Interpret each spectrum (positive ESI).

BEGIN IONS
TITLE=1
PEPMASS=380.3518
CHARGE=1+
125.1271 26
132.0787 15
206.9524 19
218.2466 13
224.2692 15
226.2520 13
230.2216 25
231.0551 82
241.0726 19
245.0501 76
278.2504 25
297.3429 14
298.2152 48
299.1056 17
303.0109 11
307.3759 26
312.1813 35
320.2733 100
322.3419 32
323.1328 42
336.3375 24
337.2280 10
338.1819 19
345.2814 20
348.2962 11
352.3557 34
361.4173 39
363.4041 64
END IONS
Ion formula C22H47NNaO2+; adduct and structure open. This ion alone may not settle the call. Some main peaks are unassigned, so the spectrum may be mixed. RT 32.8 min.

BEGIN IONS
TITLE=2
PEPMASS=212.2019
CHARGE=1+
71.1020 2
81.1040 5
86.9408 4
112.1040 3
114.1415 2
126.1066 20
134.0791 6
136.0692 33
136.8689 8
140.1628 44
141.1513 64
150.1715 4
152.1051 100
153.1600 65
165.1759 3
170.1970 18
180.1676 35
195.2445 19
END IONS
Ion formula C13H26NO+; adduct and structure open. A better scan would help confirm this. Some main peaks are unassigned, so the spectrum may be mixed. RT 32.8 min.

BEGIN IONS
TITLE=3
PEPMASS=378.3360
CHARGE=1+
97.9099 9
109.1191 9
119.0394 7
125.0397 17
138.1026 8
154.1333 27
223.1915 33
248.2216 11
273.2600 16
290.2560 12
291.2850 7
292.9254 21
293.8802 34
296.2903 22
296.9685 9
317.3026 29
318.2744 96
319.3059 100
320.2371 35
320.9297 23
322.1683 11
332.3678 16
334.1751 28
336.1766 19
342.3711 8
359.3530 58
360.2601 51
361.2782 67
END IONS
Tentative composition C22H45NNaO2+. This ion alone may not settle the call. Some main peaks are unassigned, so the spectrum may be mixed. RT 33.1 min.

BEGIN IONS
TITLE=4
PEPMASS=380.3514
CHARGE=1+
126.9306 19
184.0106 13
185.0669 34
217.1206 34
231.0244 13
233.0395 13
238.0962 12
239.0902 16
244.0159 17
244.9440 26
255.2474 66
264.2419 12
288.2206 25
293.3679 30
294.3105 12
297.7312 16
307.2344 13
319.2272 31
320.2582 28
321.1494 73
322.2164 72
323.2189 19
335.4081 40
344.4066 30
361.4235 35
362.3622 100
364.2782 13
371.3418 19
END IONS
Tentative composition C22H47NNaO2+. This ion alone may not settle the call. Some main peaks are unassigned, so the spectrum may be mixed. RT 33.0 min.

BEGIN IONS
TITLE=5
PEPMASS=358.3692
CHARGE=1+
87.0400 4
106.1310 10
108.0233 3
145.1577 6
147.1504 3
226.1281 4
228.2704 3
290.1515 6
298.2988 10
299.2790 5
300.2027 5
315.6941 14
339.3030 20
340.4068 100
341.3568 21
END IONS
Tentative composition C22H48NO2+. RT 33.0 min.

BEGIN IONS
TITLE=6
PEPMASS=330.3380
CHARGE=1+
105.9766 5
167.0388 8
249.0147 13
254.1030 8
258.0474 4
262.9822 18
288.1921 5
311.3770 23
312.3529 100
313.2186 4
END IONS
Tentative composition C20H44NO2+. Some main peaks are unassigned, so the spectrum may be mixed. RT 33.0 min.

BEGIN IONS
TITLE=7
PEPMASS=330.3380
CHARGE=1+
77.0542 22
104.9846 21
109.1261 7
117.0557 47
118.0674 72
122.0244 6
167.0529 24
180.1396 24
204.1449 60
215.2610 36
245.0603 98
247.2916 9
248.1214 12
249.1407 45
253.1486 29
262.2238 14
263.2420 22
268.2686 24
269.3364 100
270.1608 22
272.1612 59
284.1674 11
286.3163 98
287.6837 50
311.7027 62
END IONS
Tentative composition C20H44NO2+. Some main peaks are unassigned, so the spectrum may be mixed. RT 32.8 min.

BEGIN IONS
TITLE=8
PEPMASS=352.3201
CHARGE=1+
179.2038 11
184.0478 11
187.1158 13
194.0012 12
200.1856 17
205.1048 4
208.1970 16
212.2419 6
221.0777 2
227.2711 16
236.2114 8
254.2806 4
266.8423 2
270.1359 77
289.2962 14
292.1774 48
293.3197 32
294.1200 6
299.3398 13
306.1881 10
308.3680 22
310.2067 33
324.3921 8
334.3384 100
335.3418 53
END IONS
Tentative composition C20H43NNaO2+. This ion alone may not settle the call. Some main peaks are unassigned, so the spectrum may be mixed. RT 33.0 min.

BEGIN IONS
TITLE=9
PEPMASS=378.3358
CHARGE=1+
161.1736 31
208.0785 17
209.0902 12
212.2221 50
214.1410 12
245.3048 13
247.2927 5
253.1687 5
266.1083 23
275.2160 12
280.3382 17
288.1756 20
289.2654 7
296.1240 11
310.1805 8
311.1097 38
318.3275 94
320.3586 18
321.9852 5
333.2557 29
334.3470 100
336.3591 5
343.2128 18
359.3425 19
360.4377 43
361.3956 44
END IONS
Tentative composition C22H45NNaO2+. This ion alone may not settle the call. Some main peaks are unassigned, so the spectrum may be mixed. RT 32.8 min.

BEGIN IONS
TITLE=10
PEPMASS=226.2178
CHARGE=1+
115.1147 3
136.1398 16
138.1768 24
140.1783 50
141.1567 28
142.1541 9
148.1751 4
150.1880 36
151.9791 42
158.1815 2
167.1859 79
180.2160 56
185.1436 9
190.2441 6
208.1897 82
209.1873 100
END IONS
Tentative composition C14H28NO+. A better scan would help confirm this. Some main peaks are unassigned, so the spectrum may be mixed. RT 32.8 min.

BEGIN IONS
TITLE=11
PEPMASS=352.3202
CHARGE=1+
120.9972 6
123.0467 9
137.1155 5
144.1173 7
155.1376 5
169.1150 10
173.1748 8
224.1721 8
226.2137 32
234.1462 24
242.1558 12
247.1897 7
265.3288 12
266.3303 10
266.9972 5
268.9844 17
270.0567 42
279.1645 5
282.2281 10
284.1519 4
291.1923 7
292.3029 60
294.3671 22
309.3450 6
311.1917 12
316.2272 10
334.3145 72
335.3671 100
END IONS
Tentative composition C20H43NNaO2+. This ion alone may not settle the call. Some main peaks are unassigned, so the spectrum may be mixed. RT 32.7 min.

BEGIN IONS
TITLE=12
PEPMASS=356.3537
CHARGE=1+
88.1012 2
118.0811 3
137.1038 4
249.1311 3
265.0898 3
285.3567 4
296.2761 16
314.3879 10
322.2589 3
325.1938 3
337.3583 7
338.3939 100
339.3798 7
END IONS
Ion formula C22H46NO2+; adduct and structure open. A better scan would help confirm this. Some main peaks are unassigned, so the spectrum may be mixed. RT 33.0 min.

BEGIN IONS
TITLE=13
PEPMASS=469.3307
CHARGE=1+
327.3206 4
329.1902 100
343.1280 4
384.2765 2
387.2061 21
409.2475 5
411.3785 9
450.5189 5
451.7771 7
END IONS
Tentative composition C28H46NaO4+. A better scan would help confirm this. Some main peaks are unassigned, so the spectrum may be mixed. RT 33.0 min.

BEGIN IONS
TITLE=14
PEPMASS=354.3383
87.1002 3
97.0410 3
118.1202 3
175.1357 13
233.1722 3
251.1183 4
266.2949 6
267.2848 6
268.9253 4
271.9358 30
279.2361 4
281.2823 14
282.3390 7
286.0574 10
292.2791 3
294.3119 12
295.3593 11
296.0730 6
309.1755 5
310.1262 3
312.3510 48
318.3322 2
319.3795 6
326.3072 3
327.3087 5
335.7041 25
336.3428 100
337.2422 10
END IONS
Tentative composition C22H44NO2+. A better scan would help confirm this. Some main peaks are unassigned, so the spectrum may be mixed. RT 32.9 min.

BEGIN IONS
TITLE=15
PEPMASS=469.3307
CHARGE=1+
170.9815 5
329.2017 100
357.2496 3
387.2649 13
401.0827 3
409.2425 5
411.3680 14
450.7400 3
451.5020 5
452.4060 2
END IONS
Tentative composition C28H46NaO4+. A better scan would help confirm this. Some main peaks are unassigned, so the spectrum may be mixed. RT 32.7 min.

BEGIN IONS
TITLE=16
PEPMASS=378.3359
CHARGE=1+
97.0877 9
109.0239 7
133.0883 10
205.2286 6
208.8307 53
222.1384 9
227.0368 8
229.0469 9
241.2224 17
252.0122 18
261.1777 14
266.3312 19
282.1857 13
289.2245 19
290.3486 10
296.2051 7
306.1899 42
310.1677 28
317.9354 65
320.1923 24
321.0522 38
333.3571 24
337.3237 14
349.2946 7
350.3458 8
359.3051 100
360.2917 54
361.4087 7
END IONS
Ion formula C22H45NNaO2+; adduct and structure open. This ion alone may not settle the call. Some main peaks are unassigned, so the spectrum may be mixed. RT 32.9 min.

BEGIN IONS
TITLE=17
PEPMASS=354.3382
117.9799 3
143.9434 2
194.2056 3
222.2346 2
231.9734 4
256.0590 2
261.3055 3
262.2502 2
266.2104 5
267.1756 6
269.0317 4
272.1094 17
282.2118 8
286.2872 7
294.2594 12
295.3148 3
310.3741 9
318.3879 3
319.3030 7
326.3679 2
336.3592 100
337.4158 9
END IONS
Tentative composition C22H44NO2+. Some main peaks are unassigned, so the spectrum may be mixed. RT 32.8 min.

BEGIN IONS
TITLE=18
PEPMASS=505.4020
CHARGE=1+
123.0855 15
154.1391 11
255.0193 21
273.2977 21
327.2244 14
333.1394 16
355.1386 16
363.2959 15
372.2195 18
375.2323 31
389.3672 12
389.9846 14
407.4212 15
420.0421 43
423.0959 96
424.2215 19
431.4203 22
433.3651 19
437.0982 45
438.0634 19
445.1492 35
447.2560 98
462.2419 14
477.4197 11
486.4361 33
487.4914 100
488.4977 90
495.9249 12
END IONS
Tentative composition C30H53N2O4+. A better scan would help confirm this. Some main peaks are unassigned, so the spectrum may be mixed. RT 32.8 min.

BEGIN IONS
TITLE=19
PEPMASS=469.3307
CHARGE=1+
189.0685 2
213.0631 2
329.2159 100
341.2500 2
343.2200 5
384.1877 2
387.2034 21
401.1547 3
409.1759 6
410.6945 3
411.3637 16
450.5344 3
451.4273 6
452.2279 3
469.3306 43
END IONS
Tentative composition C28H46NaO4+. A better scan would help confirm this. Some main peaks are unassigned, so the spectrum may be mixed. RT 32.9 min.

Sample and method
Source: Homo sapiens
Acquired on: LTQ Orbitrap Velos
Sample: strain: HEK293T; material: cells; time: 48 h; treatment: viral protein NSP6 plasmid
Study: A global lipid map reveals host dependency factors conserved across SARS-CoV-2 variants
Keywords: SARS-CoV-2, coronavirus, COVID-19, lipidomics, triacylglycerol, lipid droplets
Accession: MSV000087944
